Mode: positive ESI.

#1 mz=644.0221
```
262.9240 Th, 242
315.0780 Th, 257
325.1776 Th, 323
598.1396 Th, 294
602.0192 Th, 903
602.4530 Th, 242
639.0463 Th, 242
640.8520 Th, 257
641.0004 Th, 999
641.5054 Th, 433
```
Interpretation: No confident match or formula. Observed at 238 s.

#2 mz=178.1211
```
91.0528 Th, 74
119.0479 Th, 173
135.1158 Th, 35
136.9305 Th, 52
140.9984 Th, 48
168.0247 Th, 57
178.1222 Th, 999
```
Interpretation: Mass differences fit HNCO to 135.1158, C3H9N to 119.0479. Low-mass fragments fit 135.1158 C10H15+. Observed at 238 s.

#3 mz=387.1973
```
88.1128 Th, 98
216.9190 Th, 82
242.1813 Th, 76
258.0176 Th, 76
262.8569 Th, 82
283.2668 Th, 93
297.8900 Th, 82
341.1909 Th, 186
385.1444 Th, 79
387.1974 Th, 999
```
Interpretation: Mass differences fit CH2O2 to 341.1909. Low-mass fragments fit 88.1128 C5H14N+. Observed at 275 s.

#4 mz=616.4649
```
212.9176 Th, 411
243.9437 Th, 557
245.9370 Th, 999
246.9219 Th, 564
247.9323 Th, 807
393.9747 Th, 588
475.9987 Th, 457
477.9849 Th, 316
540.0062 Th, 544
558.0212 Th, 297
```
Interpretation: Tentative composition C30H66NO11+. A better scan would help confirm this. Much of the strong signal is not assigned to this ion. Observed at 296 s.

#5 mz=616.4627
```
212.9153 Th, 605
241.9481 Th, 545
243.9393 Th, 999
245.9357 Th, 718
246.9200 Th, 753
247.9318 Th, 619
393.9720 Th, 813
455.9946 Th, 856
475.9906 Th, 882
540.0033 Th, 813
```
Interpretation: Tentative composition C30H66NO11+. A better scan would help confirm this. Much of the strong signal is not assigned to this ion. Observed at 297 s.

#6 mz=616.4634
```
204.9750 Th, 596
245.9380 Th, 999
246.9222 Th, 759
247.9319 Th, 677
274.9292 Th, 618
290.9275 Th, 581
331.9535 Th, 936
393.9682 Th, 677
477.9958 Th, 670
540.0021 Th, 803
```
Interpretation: Tentative composition C30H66NO11+. A better scan would help confirm this. Much of the strong signal is not assigned to this ion. Observed at 298 s.

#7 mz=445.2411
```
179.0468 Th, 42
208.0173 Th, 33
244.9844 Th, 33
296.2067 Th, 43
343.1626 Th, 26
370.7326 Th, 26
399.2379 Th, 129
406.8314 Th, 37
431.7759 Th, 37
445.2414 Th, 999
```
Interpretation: Tentative composition C20H38NaO9+. A better scan would help confirm this. Observed at 299 s.

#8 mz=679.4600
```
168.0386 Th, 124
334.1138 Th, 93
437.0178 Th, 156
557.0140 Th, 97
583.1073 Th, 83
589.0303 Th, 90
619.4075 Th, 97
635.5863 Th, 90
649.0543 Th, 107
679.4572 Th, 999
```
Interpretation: Tentative composition C33H68NaO12+. Another ion of the same compound would help confirm this. Observed at 313 s.

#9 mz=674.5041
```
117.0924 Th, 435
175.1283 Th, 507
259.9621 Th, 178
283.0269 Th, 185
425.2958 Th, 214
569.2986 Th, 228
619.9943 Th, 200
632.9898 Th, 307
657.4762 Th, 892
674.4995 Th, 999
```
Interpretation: Ion formula C33H72NO12+; adduct and structure open. A better scan would help confirm this. Much of the strong signal is not assigned to this ion. Observed at 314 s.

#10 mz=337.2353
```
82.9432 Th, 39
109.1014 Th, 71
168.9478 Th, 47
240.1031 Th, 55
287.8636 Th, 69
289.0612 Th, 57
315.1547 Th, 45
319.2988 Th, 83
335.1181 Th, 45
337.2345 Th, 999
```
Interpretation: Tentative composition C20H33O4+. A better scan would help confirm this. Observed at 328 s.

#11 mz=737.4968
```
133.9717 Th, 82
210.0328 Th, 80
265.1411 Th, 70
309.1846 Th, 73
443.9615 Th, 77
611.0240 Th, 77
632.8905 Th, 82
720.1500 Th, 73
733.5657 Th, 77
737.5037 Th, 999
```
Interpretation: Tentative composition C36H74NaO13+. Another ion of the same compound would help confirm this. Observed at 329 s.

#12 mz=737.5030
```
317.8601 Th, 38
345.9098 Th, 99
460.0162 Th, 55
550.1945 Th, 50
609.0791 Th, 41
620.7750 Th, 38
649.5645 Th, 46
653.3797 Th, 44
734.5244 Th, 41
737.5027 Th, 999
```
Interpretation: Ion formula C36H74NaO13+; adduct and structure open. Another ion of the same compound would help confirm this. Observed at 330 s.

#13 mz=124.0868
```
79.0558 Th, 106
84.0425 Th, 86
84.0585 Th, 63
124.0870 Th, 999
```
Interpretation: Ion formula C6H10N3+; adduct and structure open. A better scan would help confirm this. Observed at 338 s.

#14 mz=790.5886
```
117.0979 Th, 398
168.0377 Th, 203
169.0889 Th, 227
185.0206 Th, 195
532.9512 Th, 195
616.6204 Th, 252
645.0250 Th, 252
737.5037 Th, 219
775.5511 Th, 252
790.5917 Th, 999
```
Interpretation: Tentative composition C39H84NO14+. A better scan would help confirm this. Much of the strong signal is not assigned to this ion. Observed at 347 s.

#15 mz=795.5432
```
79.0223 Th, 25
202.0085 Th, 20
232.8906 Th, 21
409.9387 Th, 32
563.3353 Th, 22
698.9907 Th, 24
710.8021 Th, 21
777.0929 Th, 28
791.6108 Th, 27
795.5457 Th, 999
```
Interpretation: Tentative composition C39H80NaO14+. Another ion of the same compound would help confirm this. Observed at 348 s.

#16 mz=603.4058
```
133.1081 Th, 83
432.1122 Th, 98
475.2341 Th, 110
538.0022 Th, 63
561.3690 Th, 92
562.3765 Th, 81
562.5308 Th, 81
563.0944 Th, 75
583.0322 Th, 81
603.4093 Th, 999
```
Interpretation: Tentative composition C30H60NaO10+. Another ion of the same compound would help confirm this. Observed at 355 s.

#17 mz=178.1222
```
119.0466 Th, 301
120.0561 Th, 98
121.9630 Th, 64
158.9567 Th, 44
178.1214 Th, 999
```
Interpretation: Tentative composition C11H16NO+. Observed at 355 s.

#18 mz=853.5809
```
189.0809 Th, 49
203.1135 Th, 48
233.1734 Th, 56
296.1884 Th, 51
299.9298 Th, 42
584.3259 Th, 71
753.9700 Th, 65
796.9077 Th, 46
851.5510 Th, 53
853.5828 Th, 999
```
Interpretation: Tentative composition C42H86NaO15+. Another ion of the same compound would help confirm this. Observed at 361 s.

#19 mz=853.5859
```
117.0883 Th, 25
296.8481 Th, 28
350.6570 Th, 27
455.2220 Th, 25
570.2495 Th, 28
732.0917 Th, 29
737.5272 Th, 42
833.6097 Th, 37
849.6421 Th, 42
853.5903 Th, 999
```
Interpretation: Tentative composition C42H86NaO15+. Another ion of the same compound would help confirm this. Observed at 362 s.

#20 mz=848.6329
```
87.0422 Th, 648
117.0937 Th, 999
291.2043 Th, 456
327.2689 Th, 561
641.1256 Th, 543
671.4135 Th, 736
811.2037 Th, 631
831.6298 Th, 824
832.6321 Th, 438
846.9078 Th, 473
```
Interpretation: Tentative composition C42H90NO15+. A better scan would help confirm this. Much of the strong signal is not assigned to this ion. Observed at 362 s.

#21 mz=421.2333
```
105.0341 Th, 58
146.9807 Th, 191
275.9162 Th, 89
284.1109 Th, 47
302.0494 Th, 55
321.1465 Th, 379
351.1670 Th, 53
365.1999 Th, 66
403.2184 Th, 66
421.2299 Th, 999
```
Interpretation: Ion formula C18H39NaO7P+; adduct and structure open. A better scan would help confirm this. Observed at 364 s.

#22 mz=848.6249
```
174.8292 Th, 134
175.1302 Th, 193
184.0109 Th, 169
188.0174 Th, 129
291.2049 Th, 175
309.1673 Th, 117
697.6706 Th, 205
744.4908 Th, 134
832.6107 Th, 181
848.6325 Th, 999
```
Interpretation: Tentative composition C42H90NO15+. A better scan would help confirm this. Observed at 364 s.

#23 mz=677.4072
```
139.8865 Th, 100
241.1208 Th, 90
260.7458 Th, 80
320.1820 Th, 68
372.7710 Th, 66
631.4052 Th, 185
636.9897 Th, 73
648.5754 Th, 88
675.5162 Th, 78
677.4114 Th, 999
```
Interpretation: Tentative composition C34H61O13+. A better scan would help confirm this. Observed at 370 s.

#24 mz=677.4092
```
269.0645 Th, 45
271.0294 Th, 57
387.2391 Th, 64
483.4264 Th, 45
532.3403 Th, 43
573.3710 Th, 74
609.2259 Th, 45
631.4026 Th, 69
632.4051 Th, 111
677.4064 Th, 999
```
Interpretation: Tentative composition C34H61O13+. A better scan would help confirm this. Observed at 371 s.

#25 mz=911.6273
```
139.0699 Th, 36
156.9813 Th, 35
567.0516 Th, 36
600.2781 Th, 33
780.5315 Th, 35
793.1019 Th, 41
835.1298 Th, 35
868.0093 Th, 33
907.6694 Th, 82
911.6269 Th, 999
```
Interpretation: Tentative composition C45H92NaO16+. Another ion of the same compound would help confirm this. Observed at 377 s.

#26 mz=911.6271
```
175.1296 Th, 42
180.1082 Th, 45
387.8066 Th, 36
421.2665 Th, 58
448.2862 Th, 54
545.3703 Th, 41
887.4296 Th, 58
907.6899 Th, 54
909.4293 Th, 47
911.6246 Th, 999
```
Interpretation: Ion formula C45H92NaO16+; adduct and structure open. Another ion of the same compound would help confirm this. Observed at 378 s.

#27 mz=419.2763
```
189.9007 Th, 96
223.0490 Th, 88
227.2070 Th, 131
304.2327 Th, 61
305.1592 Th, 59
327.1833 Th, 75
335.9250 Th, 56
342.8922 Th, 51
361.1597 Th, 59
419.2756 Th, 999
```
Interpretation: Tentative composition C25H39O5+. A better scan would help confirm this. Observed at 386 s.

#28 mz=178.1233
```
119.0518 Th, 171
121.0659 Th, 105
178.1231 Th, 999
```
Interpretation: Ion formula C11H16NO+; adduct and structure open. A better scan would help confirm this. Observed at 388 s.

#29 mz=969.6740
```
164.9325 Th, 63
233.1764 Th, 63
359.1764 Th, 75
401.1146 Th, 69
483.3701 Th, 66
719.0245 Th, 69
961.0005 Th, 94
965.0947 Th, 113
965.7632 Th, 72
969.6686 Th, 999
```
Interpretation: Tentative composition C48H98NaO17+. Another ion of the same compound would help confirm this. Observed at 392 s.

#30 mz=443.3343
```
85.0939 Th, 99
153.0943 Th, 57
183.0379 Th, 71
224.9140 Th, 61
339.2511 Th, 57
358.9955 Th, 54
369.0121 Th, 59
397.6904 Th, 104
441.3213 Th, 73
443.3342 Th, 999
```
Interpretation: Ion formula C23H48NaO6+; adduct and structure open. Another ion of the same compound would help confirm this. Observed at 397 s.

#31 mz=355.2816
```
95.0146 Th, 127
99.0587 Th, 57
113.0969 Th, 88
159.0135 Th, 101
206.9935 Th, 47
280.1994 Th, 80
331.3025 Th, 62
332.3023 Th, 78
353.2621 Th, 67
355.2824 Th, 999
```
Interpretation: Tentative composition C21H39O4+. A better scan would help confirm this. Observed at 398 s.

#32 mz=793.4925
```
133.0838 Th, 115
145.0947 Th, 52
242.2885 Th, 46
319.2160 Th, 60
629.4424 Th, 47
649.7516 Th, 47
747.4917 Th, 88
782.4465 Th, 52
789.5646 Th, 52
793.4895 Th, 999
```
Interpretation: Ion formula C38H74NaO15+; adduct and structure open. Another ion of the same compound would help confirm this. Observed at 399 s.

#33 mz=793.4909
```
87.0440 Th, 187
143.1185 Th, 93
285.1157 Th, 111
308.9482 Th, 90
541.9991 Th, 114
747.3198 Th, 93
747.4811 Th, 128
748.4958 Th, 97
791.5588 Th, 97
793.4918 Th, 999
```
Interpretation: Ion formula C38H74NaO15+; adduct and structure open. Another ion of the same compound would help confirm this. Observed at 400 s.

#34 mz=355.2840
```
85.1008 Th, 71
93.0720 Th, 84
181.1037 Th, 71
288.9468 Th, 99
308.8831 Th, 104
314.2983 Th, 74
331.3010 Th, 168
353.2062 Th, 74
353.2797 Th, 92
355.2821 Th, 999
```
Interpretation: Ion formula C21H39O4+; adduct and structure open. A better scan would help confirm this. Observed at 402 s.

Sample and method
Mass spectrometer: maXis
Study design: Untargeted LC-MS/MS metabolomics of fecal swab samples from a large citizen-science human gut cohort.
Run type: blank
Title: AmericanGut3K dataset
MassIVE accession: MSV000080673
